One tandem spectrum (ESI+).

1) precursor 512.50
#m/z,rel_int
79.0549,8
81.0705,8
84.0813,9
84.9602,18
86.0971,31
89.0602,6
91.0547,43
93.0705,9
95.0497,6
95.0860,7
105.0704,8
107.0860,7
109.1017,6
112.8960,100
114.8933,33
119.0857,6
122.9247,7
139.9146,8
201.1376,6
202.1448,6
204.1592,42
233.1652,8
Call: Likely inorganic or metal-containing ion. This scan alone may not settle the call. (p = 0.78). Observed at 7.1 min.

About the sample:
Study organism: Water
Study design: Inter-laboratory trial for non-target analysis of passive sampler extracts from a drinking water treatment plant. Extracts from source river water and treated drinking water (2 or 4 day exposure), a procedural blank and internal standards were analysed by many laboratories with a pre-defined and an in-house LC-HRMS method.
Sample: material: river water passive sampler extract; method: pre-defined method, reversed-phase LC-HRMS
Tags: Network
